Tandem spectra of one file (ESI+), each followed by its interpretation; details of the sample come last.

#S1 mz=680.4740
439.199; 22 = C26H32O4P+
495.266; 100 = C30H40O4P+
496.264; 16 = C29H39NO4P+
551.328; 88 = C34H48O4P+
552.327; 31 = C33H47NO4P+
607.387; 55 = C38H56O4P+ (C4H11N lost)
608.392; 20
609.396; 11
663.459; 30 = C42H64O4P+ (NH3 lost)
664.455; 20 = C41H63NO4P+ (CH4 lost)
ID: Best ion formula, uncertain: C42H67NO4P+. Estimated probability 0.86. Observed at 768 s.

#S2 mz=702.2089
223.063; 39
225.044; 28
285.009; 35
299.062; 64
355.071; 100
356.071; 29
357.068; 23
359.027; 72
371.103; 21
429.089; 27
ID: Reads as siloxane background ion. Estimated probability 0.95. Observed at 771 s.

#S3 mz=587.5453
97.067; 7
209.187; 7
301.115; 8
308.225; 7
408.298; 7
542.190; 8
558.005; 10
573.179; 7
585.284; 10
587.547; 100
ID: Best ion formula, uncertain: C36H72N2NaO2+. Another ion of the same compound would help confirm this. Observed at 785 s.

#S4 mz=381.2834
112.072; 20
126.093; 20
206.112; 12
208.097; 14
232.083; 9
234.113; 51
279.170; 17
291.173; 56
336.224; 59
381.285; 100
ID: Best ion formula, uncertain: C20H37N4O3+. This scan alone may not settle the call. Some main peaks are unassigned, so the spectrum may be mixed. Observed at 789 s.

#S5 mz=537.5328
281.291; 24
282.279; 100 = C18H36NO+
282.324; 5
283.284; 23
299.304; 19 = C18H39N2O+
300.307; 8
389.087; 4
ID: Tentatively N-[2-(hexadecanoylamino)ethyl]hexadecanamide, CCCCCCCCCCCCCCCC(=O)NCCNC(=O)CCCCCCCCCCCCCCC or a related isomer (C34H68N2O2, [M+H]+). This scan alone may not settle the call. Estimated probability 0.70. Observed at 795 s.
Possible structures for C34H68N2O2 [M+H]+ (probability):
N-[2-(hexadecanoylamino)ethyl]hexadecanamide, CCCCCCCCCCCCCCCC(=O)NCCNC(=O)CCCCCCCCCCCCCCC 0.70
none of these 0.30

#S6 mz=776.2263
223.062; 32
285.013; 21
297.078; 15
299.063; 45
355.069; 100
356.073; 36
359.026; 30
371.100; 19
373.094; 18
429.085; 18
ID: Reads as siloxane background ion. Estimated probability 0.95. Observed at 802 s.

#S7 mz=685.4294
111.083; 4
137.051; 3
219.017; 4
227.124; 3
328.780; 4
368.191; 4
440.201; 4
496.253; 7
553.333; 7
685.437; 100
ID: Best ion formula, uncertain: C42H63NaO4P+. Another ion of the same compound would help confirm this. Observed at 803 s.

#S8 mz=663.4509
175.132; 10
383.135; 12
439.210; 18
495.262; 100 = C30H40O4P+
496.269; 32
551.327; 52 = C34H48O4P+
552.326; 25
607.394; 31 = C38H56O4P+ (C4H8 lost)
608.388; 11
661.522; 10
ID: Ion C42H64O4P+, likely [M+H]+ of C42H63O4P; structure open. This scan alone may not settle the call. Estimated probability 0.84. Observed at 805 s.
Possible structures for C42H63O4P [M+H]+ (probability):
Tris(2,4-di-tert-butylphenyl)phosphate, CC(C)(C)c1ccc(OP(=O)(Oc2ccc(C(C)(C)C)cc2C(C)(C)C)Oc2ccc(C(C)(C)C)cc2C(C)(C)C)c(C(C)(C)C)c1 0.35
tris(2,6-ditert-butylphenyl) phosphate, CC(C)(C)c1cccc(C(C)(C)C)c1OP(=O)(Oc1c(C(C)(C)C)cccc1C(C)(C)C)Oc1c(C(C)(C)C)cccc1C(C)(C)C 0.06
tris(2,3-ditert-butylphenyl) phosphate, CC(C)(C)c1cccc(OP(=O)(Oc2cccc(C(C)(C)C)c2C(C)(C)C)Oc2cccc(C(C)(C)C)c2C(C)(C)C)c1C(C)(C)C 0.05
tris(2,5-ditert-butylphenyl) phosphate, CC(C)(C)c1ccc(C(C)(C)C)c(OP(=O)(Oc2cc(C(C)(C)C)ccc2C(C)(C)C)Oc2cc(C(C)(C)C)ccc2C(C)(C)C)c1 0.03
none of these 0.51

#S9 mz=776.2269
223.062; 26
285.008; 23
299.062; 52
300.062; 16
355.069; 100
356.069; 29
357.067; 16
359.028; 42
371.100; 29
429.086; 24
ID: Reads as siloxane background ion. Estimated probability 0.95. Observed at 806 s.

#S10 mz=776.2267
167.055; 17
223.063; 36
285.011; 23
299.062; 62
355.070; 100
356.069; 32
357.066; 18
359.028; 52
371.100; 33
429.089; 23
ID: Reads as siloxane background ion. Estimated probability 0.95. Observed at 807 s.

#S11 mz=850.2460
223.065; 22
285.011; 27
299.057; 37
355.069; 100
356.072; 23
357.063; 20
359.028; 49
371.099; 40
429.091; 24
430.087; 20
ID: Reads as siloxane background ion. Estimated probability 0.95. Observed at 808 s.

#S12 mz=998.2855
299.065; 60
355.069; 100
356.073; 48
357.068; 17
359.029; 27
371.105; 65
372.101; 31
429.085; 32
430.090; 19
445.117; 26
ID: Reads as siloxane background ion. Estimated probability 0.95. Observed at 808 s.

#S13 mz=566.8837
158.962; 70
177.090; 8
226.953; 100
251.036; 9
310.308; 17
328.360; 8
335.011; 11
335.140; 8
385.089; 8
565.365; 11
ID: Reads as inorganic or metal-containing ion. This scan alone may not settle the call. Estimated probability 0.66. Observed at 844 s.

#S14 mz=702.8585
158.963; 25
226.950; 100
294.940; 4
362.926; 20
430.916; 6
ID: Reads as salt cluster ion (C7H14O21P2Na9+). This scan alone may not settle the call. Estimated probability 0.76. Observed at 850 s.

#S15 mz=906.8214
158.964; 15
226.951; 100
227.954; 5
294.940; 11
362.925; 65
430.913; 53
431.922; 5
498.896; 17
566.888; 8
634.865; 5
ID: Reads as salt cluster ion (C13H13O26Na14+). Estimated probability 0.90. Observed at 854 s.

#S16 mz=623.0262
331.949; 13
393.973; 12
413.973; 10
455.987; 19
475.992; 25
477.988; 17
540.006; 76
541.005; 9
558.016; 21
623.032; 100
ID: Reads as inorganic or metal-containing ion. Estimated probability 0.80. Observed at 859 s.

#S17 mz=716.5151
135.118; 12 = C10H15+
149.131; 11 = C11H17+
164.005; 21
282.282; 10 = C18H36NO+
365.109; 9
571.475; 9 = C37H63O4+
575.500; 100 = C37H67O4+
576.442; 9
576.510; 38 = C33H71NO4P+
577.516; 39
ID: Best ion formula, uncertain: C39H75NO8P+. Estimated probability 0.58. Observed at 863 s.

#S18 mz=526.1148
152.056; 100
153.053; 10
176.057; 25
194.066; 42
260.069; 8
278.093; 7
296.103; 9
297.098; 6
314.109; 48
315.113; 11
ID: Ion C16H25N5O13P+, likely [M+H]+ of C16H24N5O13P; structure open. Estimated probability 0.80. Observed at 965 s.

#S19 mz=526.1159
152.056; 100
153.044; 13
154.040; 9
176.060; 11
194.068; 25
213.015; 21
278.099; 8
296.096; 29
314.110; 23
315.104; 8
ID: Best ion formula, uncertain: C16H25N5O13P+. This scan alone may not settle the call. Estimated probability 0.51. Observed at 1022 s.

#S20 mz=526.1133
152.055; 100 = C4H10NO5+
153.056; 7
176.054; 11 = C6H10NO5+
194.068; 11
213.013; 5 = C7H5N2O6+
218.069; 6
250.095; 5
278.094; 15
296.096; 8
314.109; 37
ID: Ion C16H25N5O13P+, likely [M+H]+ of C16H24N5O13P; structure open. Class: Purine nucleotides. Estimated probability 0.81. Observed at 1053 s.

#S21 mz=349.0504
136.058; 10
136.087; 6 = C7H10N3+
137.045; 100
138.050; 13
152.057; 29
163.037; 8
165.007; 6 = C3H6N2O4P+
217.099; 7
248.122; 9
334.739; 6
ID: Best ion formula, uncertain: C10H14N4O8P+. This scan alone may not settle the call. Estimated probability 0.70. Observed at 1113 s.
Possible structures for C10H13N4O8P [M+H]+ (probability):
Inosine-5'-monophosphate, O=c1nc[nH]c2c1ncn2C1OC(COP(=O)(O)O)C(O)C1O 0.43
none of these 0.57

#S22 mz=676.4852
118.082; 7
137.133; 9 = C10H17+
177.104; 8
201.128; 7 = C14H17O+
219.205; 10
229.116; 8
469.193; 7
535.471; 100 = C34H63O4+
536.469; 17 = C33H62NO4+
537.475; 12
ID: Ion C36H71NO8P+, likely [M+H]+ of C36H70NO8P; structure open. Estimated probability 0.75. Observed at 1120 s.

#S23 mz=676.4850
121.097; 10
133.980; 5
135.117; 7 = C10H15+
137.132; 6 = C10H17+
225.220; 11 = C15H29O+
237.223; 8 = C16H29O+
299.257; 10 = C18H35O3+
535.476; 100 = C34H63O4+
536.478; 36
537.486; 33 = C34H65O4+
ID: Probably PE 31:1, C36H70NO8P, as [M+H]+. Estimated probability 0.75. Observed at 1129 s.

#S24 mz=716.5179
121.096; 5
237.222; 11 = C16H29O+
238.230; 6
280.257; 4
575.391; 4
575.508; 100 = C37H67O4+
576.513; 47
577.443; 4
577.513; 33
578.537; 6
ID: Best ion formula, uncertain: C39H75NO8P+. Class: Glycerophospholipids. Estimated probability 0.75. Observed at 1134 s.

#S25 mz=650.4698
211.206; 23 = C14H27O+
212.210; 9
286.244; 17
299.263; 9
509.126; 10
509.456; 100 = C32H61O4+
510.458; 24
511.460; 9
542.058; 9
647.580; 11
ID: Best ion formula, uncertain: C34H69NO8P+. Estimated probability 0.75. Observed at 1135 s.

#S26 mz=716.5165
121.101; 7 = C9H13+
237.222; 7 = C16H29O+
265.254; 10 = C18H33O+
339.286; 5 = C21H39O3+
575.503; 100 = C37H67O4+
576.506; 36
577.517; 23
578.512; 6
ID: Ion C39H75NO8P+, likely [M+H]+ of C39H74NO8P; structure open. Estimated probability 0.93. Observed at 1142 s.

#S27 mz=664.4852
136.059; 9 = C4H10NO4+
173.080; 7 = C8H13O4+
211.209; 8
239.231; 7
254.251; 18 = C16H32NO+
495.265; 8
521.452; 21
523.472; 100 = C33H63O4+
524.479; 35
608.395; 7
ID: Ion C35H71NO8P+, likely [M+H]+ of C35H70NO8P; structure open. Estimated probability 0.75. Observed at 1176 s.

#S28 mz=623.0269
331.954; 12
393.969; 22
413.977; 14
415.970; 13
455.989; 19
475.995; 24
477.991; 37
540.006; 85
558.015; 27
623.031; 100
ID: Reads as inorganic or metal-containing ion. Estimated probability 0.80. Observed at 1186 s.

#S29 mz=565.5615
251.123; 11
282.281; 98 = C18H36NO+
283.281; 42
299.307; 28 = C18H39N2O+
309.324; 14 = C20H41N2+
310.308; 100 = C20H40NO+
311.311; 29
327.334; 9 = C20H43N2O+
328.338; 11
563.398; 10
ID: Tentatively N-[2-(hexadecanoylamino)ethyl]octadecanamide, CCCCCCCCCCCCCCCCCC(=O)NCCNC(=O)CCCCCCCCCCCCCCC or a related isomer (C36H72N2O2, [M+H]+). This scan alone may not settle the call. Estimated probability 0.67. Observed at 1188 s.
Possible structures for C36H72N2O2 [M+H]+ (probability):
N-[2-(hexadecanoylamino)ethyl]octadecanamide, CCCCCCCCCCCCCCCCCC(=O)NCCNC(=O)CCCCCCCCCCCCCCC 0.67
none of these 0.33

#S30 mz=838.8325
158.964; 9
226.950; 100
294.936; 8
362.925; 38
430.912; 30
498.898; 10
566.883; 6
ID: Reads as salt cluster ion (C9H8O17F12P2Na7+). Estimated probability 0.76. Observed at 1218 s.

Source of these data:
Study organism: Colostethus panamansis
Mass spectrometer: maXis
Run details: setting: ventral skin; extract: ethyl acetate; medium: R2A broth
Study: 3D molecular cartography of the Panamanian rocket frog Colostethus panamansis (Dendrobatidae)
Tags: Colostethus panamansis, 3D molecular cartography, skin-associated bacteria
